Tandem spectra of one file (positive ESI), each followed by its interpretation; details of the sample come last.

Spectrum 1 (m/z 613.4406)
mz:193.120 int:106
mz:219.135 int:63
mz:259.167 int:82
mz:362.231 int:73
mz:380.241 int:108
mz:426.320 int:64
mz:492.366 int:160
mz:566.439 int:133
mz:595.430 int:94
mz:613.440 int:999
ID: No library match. Formula candidates: C33H61N2O8+ (score 0.41, explains 100%). Neutral losses: H2O to 595.430. Retention time: 4.6 min.

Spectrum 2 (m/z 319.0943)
mz:83.086 int:189 = C6H11+
mz:133.101 int:61 = C10H13+
mz:148.022 int:619 = C8H6NS+
mz:182.009 int:999 = C8H8NS2+
mz:209.020 int:73 = C9H9N2S2+
mz:210.004 int:524 = C9H8NOS2+
mz:219.989 int:60 = C10H6NOS2+ (loss of C6H13N)
mz:225.091 int:107
mz:291.099 int:826 = C15H19N2S2+ (loss of CO)
mz:319.094 int:400 = C16H19N2OS2+ (precursor)
ID: C16H19N2OS2+; most likely C16H18N2OS2 as [M+H]+. No structure assigned. Retention time: 4.6 min.

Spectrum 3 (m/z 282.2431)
mz:81.070 int:69 = C6H9+
mz:83.086 int:76 = C6H11+
mz:95.086 int:62 = C7H11+
mz:100.112 int:999 = C6H14N+
mz:137.133 int:76 = C10H17+
mz:147.117 int:54 = C11H15+
mz:201.149 int:185
mz:264.110 int:81
mz:282.243 int:792 = C17H32NO2+ (precursor)
ID: Tentative composition C17H32NO2+. Retention time: 4.6 min.

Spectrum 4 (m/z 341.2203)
mz:83.086 int:111 = C6H11+
mz:91.054 int:75 = C7H7+
mz:100.112 int:75 = C6H14N+
mz:117.070 int:194 = C9H9+
mz:132.045 int:586 = C8H6NO+
mz:134.060 int:418 = C8H8NO+
mz:177.066 int:999 = C9H9N2O2+
mz:216.139 int:129 = C14H18NO+
mz:259.144 int:869 = C15H19N2O2+ (loss of C6H10)
mz:341.222 int:939 = C21H29N2O2+ (precursor)
ID: Tentative composition C21H29N2O2+. This scan alone may not settle the call. Retention time: 4.6 min.

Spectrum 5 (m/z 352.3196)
mz:79.054 int:213 = C6H7+
mz:81.070 int:235 = C6H9+
mz:90.091 int:347 = C4H12NO+
mz:93.070 int:138 = C7H9+
mz:95.086 int:314 = C7H11+
mz:107.086 int:366 = C8H11+
mz:109.101 int:227 = C8H13+
mz:121.101 int:151 = C9H13+
mz:135.117 int:118 = C10H15+
mz:352.322 int:999 = C22H42NO2+ (precursor)
ID: Tentative composition C22H42NO2+. Retention time: 4.6 min.

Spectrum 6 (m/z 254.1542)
mz:79.054 int:152 = C6H7+
mz:91.054 int:409 = C7H7+
mz:105.034 int:933 = C7H5O+
mz:105.070 int:580 = C8H9+
mz:122.060 int:999 = C7H8NO+
mz:133.101 int:412 = C10H13+
mz:254.154 int:735 = C17H20NO+ (precursor)
ID: [M+H]+ of C17H19NO; best candidate, uncertain: N-(2-methyl-1-phenylpropan-2-yl)benzamide, CC(C)(Cc1ccccc1)NC(=O)c1ccccc1. Class: Benzene and substituted derivatives. Retention time: 4.7 min.
Structure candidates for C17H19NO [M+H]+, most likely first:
N-(2-methyl-1-phenylpropan-2-yl)benzamide, CC(C)(Cc1ccccc1)NC(=O)c1ccccc1 (0.60)
not listed (0.40)

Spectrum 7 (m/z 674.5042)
mz:99.081 int:55 = C6H11O+
mz:101.096 int:40 = C6H13O+
mz:115.076 int:156 = C6H11O2+
mz:117.091 int:999 = C6H13O2+
mz:175.133 int:382 = C9H19O3+
mz:233.174 int:133 = C12H25O4+
mz:398.242 int:165
ID: [M+NH4]+ of C33H68O12; best candidate, uncertain: PPG (11), CC(O)COC(C)COC(C)COC(C)COC(C)COC(C)COC(C)COC(C)COC(C)COC(C)COC(C)CO. Retention time: 4.7 min.
Structure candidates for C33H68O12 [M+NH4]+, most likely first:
PPG (11), CC(O)COC(C)COC(C)COC(C)COC(C)COC(C)COC(C)COC(C)COC(C)COC(C)COC(C)CO (0.70)
not listed (0.30)

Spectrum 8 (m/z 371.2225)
mz:81.070 int:130 = C6H9+
mz:91.054 int:161 = C7H7+
mz:117.070 int:229 = C9H9+
mz:129.070 int:180 = C10H9+
mz:141.070 int:160 = C11H9+
mz:143.085 int:137 = C11H11+
mz:181.101 int:135 = C14H13+
mz:268.264 int:999
mz:335.314 int:207
mz:371.220 int:416 = C23H31O4+ (precursor)
ID: Tentative composition C23H31O4+. Retention time: 4.8 min.

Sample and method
Sample origin: Marinobacter
Instrument: Q Exactive
Preparation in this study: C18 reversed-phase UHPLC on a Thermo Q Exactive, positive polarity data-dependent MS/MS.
Project: Bacterial inhibitory zone exp 20190118
Accession: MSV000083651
